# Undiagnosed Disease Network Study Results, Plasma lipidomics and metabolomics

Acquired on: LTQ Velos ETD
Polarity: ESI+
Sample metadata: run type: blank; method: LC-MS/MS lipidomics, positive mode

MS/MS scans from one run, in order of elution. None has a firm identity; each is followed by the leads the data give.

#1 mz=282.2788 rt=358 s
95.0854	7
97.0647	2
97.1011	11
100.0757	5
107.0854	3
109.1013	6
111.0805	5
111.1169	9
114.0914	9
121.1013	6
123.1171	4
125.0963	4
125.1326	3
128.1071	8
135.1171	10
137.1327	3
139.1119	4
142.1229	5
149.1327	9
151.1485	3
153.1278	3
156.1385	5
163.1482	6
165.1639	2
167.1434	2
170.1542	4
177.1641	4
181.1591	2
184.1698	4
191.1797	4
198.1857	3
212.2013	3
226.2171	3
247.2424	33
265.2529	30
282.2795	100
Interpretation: Tentatively the lipid FA 18:1 amide (C18H35NO, [M+H]+).
Assigned peaks: 282.2795 C18H36NO+ (precursor) | 265.2529 C18H33O+ | 247.2424 C18H31+ | 226.2171 C14H28NO+ | 212.2013 C13H26NO+ | 198.1857 C12H24NO+ | 184.1698 C11H22NO+ | 181.1591 C12H21O+ | 170.1542 C10H20NO+ | 167.1434 C11H19O+ | 165.1639 C12H21+ | 156.1385 C9H18NO+ | 153.1278 C10H17O+ | 151.1485 C11H19+ | 149.1327 C11H17+ | 142.1229 C8H16NO+ | 139.1119 C9H15O+ | 137.1327 C10H17+ | 135.1171 C10H15+ | 128.1071 C7H14NO+ | 125.1326 C9H17+ | 125.0963 C8H13O+ | 123.1171 C9H15+ | 121.1013 C9H13+ | 114.0914 C6H12NO+ | 111.1169 C8H15+ | 111.0805 C7H11O+ | 109.1013 C8H13+ | 107.0854 C8H11+ | 100.0757 C5H10NO+ | 97.1011 C7H13+ | 97.0647 C6H9O+ | 95.0854 C7H11+

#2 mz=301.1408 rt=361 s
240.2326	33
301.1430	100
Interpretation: Best ion formula, uncertain: C16H22NaO4+.

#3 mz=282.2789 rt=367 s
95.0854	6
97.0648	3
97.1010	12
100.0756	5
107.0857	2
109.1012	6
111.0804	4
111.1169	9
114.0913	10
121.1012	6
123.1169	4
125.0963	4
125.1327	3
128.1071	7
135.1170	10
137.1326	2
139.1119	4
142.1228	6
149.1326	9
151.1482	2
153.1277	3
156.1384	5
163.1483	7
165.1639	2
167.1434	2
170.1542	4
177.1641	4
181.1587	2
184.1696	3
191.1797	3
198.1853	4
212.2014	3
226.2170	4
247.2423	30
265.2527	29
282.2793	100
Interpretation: Tentatively the lipid FA 18:1 amide (C18H35NO, [M+H]+).
Assigned peaks: 282.2793 C18H36NO+ (precursor) | 265.2527 C18H33O+ | 247.2423 C18H31+ | 226.2170 C14H28NO+ | 212.2014 C13H26NO+ | 198.1853 C12H24NO+ | 184.1696 C11H22NO+ | 181.1587 C12H21O+ | 170.1542 C10H20NO+ | 167.1434 C11H19O+ | 165.1639 C12H21+ | 156.1384 C9H18NO+ | 153.1277 C10H17O+ | 151.1482 C11H19+ | 149.1326 C11H17+ | 142.1228 C8H16NO+ | 139.1119 C9H15O+ | 137.1326 C10H17+ | 135.1170 C10H15+ | 128.1071 C7H14NO+ | 125.1327 C9H17+ | 125.0963 C8H13O+ | 123.1169 C9H15+ | 121.1012 C9H13+ | 114.0913 C6H12NO+ | 111.1169 C8H15+ | 111.0804 C7H11O+ | 109.1012 C8H13+ | 107.0857 C8H11+ | 100.0756 C5H10NO+ | 97.1010 C7H13+ | 97.0648 C6H9O+ | 95.0854 C7H11+

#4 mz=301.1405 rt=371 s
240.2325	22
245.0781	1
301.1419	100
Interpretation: Ion formula C16H22NaO4+; adduct and structure open. This ion alone may not settle the call.

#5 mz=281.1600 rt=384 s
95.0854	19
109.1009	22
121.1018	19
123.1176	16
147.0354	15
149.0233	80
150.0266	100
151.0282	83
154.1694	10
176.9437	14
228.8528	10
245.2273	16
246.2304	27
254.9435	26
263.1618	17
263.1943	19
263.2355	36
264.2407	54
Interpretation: No formula scored well. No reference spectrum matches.

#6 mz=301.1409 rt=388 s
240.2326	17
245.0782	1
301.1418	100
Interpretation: Ion formula C16H22NaO4+; adduct and structure open. This ion alone may not settle the call.

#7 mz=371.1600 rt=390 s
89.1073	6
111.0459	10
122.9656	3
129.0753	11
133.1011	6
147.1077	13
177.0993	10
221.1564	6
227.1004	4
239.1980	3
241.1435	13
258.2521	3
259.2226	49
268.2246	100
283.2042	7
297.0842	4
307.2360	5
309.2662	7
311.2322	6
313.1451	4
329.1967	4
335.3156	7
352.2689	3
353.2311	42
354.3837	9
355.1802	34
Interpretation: Fragments with one fitting formula: 133.1011 C10H13+, 89.1073 C4H13N2+. No formula scored well. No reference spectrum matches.

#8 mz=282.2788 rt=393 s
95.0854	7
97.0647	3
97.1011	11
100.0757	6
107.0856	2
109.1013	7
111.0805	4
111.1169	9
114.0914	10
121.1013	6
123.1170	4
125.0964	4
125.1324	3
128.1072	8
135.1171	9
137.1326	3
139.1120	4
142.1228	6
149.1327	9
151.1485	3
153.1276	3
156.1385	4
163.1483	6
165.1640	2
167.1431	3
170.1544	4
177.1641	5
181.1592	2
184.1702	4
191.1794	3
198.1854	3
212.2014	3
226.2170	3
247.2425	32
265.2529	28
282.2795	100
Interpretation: Tentatively the lipid FA 18:1 amide (C18H35NO, [M+H]+).
Assigned peaks: 282.2795 C18H36NO+ (precursor) | 265.2529 C18H33O+ | 247.2425 C18H31+ | 226.2170 C14H28NO+ | 212.2014 C13H26NO+ | 198.1854 C12H24NO+ | 184.1702 C11H22NO+ | 181.1592 C12H21O+ | 170.1544 C10H20NO+ | 167.1431 C11H19O+ | 165.1640 C12H21+ | 156.1385 C9H18NO+ | 153.1276 C10H17O+ | 151.1485 C11H19+ | 149.1327 C11H17+ | 142.1228 C8H16NO+ | 139.1120 C9H15O+ | 137.1326 C10H17+ | 135.1171 C10H15+ | 128.1072 C7H14NO+ | 125.1324 C9H17+ | 125.0964 C8H13O+ | 123.1170 C9H15+ | 121.1013 C9H13+ | 114.0914 C6H12NO+ | 111.1169 C8H15+ | 111.0805 C7H11O+ | 109.1013 C8H13+ | 107.0856 C8H11+ | 100.0757 C5H10NO+ | 97.1011 C7H13+ | 97.0647 C6H9O+ | 95.0854 C7H11+
